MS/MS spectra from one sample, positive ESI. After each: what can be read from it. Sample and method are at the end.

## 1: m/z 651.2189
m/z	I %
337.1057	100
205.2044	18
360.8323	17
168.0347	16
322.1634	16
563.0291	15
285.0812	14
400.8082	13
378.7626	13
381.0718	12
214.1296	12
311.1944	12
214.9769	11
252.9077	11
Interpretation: Tentative composition C36H36NaO10+. Some main peaks are unassigned, so the spectrum may be mixed. Retention time: 4.1 min.

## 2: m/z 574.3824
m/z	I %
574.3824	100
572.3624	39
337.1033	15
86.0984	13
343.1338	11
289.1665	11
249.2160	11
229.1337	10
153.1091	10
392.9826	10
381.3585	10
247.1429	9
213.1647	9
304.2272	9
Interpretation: Formula: undetermined. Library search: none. Retention time: 6.2 min.

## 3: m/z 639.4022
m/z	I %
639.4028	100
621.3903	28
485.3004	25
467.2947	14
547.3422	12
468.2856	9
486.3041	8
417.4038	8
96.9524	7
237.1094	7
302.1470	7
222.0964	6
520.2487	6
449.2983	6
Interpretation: Mass differences fit H2O to 621.3903. Formula: undetermined. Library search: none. Retention time: 6.9 min.

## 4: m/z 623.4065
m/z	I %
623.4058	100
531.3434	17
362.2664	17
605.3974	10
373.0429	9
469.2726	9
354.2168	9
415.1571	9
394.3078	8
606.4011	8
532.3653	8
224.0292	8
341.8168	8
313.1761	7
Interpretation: Tentative composition C40H56NaO4+. This scan alone may not settle the call. Retention time: 7.4 min.

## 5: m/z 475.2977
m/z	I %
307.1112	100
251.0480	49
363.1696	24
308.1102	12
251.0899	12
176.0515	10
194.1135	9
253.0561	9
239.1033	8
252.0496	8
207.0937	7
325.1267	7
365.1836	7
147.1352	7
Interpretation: Tentative composition C28H44O4P+. This scan alone may not settle the call. Retention time: 8.4 min.

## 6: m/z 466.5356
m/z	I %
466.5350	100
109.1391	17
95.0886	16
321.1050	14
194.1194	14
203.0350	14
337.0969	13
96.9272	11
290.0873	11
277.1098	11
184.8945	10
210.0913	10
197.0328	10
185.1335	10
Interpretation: Tentative composition C32H68N+. This scan alone may not settle the call. Some main peaks are unassigned, so the spectrum may be mixed. Retention time: 9.1 min.

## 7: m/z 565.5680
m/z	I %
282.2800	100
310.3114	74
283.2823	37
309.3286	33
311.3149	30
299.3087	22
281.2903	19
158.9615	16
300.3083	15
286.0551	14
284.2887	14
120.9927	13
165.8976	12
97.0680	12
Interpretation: Ion formula C36H73N2O2+; adduct and structure open. This scan alone may not settle the call. Retention time: 10.4 min.

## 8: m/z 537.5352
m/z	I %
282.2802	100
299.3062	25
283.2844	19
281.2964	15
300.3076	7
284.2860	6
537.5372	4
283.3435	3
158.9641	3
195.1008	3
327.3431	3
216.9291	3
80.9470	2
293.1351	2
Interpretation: Ion C34H69N2O2+, likely [M+H]+ of C34H68N2O2; structure open. This scan alone may not settle the call. Retention time: 12.2 min.
Peak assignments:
- 537.5372: C34H69N2O2+ precursor
- 299.3062: C18H39N2O+
- 282.2802: C18H36NO+
- 281.2964: C18H37N2+
Ranked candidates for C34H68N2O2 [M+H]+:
- 0.26 N-[2-(hexadecanoylamino)ethyl]hexadecanamide, CCCCCCCCCCCCCCCC(=O)NCCNC(=O)CCCCCCCCCCCCCCC
- 0.04 2-hexyl-N-[2-(2-hexyldecanoylamino)ethyl]decanamide, CCCCCCCCC(CCCCCC)C(=O)NCCNC(=O)C(CCCCCC)CCCCCCCC
- 0.70 something else

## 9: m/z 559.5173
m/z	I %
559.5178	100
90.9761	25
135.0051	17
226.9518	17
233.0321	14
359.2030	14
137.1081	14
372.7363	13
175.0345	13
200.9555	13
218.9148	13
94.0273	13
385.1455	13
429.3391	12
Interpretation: Tentative composition C34H68N2NaO2+. Another ion of the same compound would help confirm this. Some main peaks are unassigned, so the spectrum may be mixed. Retention time: 12.7 min.

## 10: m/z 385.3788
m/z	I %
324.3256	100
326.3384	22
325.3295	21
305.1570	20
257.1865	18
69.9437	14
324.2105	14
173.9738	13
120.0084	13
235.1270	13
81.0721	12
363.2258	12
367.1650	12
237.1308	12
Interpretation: Tentative composition C23H49N2O2+. Some main peaks are unassigned, so the spectrum may be mixed. Retention time: 13.2 min.

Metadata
Study organism: Porites
Mass spectrometer: maXis
Method: maXis QTOF
Project: Coral Interface Metabolomics
